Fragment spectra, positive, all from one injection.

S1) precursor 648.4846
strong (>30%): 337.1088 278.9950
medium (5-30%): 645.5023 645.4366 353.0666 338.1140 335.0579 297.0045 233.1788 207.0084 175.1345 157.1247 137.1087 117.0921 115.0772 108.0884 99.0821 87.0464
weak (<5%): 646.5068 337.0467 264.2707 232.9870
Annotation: Fragments with one fitting formula: 137.1087 C8H13N2+, 115.0772 C6H11O2+. Elutes at 8.9 min.

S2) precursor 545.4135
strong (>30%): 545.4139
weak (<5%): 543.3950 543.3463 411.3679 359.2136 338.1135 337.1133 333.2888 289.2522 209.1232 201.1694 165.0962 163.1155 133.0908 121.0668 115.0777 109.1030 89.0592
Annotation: Best ion formula, uncertain: C32H58NaO5+. This ion alone may not settle the call. Elutes at 8.0 min.

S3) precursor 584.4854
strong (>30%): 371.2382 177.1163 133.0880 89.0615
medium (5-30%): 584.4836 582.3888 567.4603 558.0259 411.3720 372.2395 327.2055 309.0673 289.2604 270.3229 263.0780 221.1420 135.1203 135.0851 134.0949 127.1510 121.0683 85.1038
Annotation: Neutral losses: NH3 to 567.4603. Fragments with one fitting formula: 89.0615 C4H9O2+. Often a marker: 89.0615 (polyethylene glycol unit); isomers are possible. Elutes at 8.0 min.

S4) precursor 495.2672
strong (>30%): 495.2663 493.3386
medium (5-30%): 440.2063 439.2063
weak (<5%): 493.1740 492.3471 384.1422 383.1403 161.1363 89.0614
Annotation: The ion is C30H40O4P+. This scan alone may not settle the call. Elutes at 8.1 min.

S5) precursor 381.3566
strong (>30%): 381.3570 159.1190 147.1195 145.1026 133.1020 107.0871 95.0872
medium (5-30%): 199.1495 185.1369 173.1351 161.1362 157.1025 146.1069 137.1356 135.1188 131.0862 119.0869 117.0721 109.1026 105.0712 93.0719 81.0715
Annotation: Ion C28H45+, likely [M+H-2H2O]+ of C28H48O2; structure open. (p = 0.72). Elutes at 9.0 min.
Annotated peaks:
199.1495 C15H19+
159.1190 C12H15+
157.1025 C12H13+
145.1026 C11H13+
135.1188 C10H15+
133.1020 C10H13+
131.0862 C10H11+
119.0869 C9H11+
109.1026 C8H13+
107.0871 C8H11+
105.0712 C8H9+
95.0872 C7H11+
93.0719 C7H9+
81.0715 C6H9+

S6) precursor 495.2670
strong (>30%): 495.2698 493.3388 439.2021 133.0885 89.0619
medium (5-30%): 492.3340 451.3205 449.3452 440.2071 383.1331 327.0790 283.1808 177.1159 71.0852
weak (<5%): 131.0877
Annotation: The ion is C30H40O4P+. Some main peaks are unassigned, so the spectrum may be mixed. Elutes at 8.0 min.

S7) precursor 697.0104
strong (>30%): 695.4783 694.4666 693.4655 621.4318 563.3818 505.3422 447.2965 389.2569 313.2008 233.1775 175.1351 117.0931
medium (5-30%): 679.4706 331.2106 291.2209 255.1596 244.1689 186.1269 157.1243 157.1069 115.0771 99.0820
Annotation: Fragments with one fitting formula: 157.1243 C9H17O2+, 117.0931 C6H13O2+. Elutes at 9.0 min.

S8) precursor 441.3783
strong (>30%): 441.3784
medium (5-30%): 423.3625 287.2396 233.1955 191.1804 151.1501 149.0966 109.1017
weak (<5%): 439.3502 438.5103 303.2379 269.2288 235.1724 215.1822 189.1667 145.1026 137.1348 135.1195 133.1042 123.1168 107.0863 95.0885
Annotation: Tentatively 11-oxo-alpha-amyrin, CC1CCC2(C)CCC3(C)C(=CC(=O)C4C5(C)CCC(O)C(C)(C)C5CCC43C)C2C1C or a related isomer (C30H48O2, [M+H]+). Class: Prenol lipids. (p = 0.70). Elutes at 9.0 min.
Ranked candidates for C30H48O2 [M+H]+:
11-oxo-alpha-amyrin, CC1CCC2(C)CCC3(C)C(=CC(=O)C4C5(C)CCC(O)C(C)(C)C5CCC43C)C2C1C, p=11%
11-oxo-beta-amyrin, CC1(C)CCC2(C)CCC3(C)C(=CC(=O)C4C5(C)CCC(O)C(C)(C)C5CCC43C)C2C1, p=7%
something else, p=82%
Annotated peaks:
441.3784 C30H49O2+ precursor
423.3625 C30H47O+
287.2396 C20H31O+
269.2288 C20H29+
235.1724 C15H23O2+
215.1822 C16H23+
191.1804 C14H23+
151.1501 C11H19+
149.0966 C10H13O+
145.1026 C11H13+
123.1168 C9H15+
109.1017 C8H13+
107.0863 C8H11+

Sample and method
Species: Homo sapiens
Instrument: maXis
Preparation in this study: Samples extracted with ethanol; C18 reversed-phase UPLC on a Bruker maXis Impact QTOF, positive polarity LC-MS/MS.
Material: oral cavity swab
Method: C18 RP-UPLC maXis Impact positive mode
Clinical group: healthy late preterm infant
Tags: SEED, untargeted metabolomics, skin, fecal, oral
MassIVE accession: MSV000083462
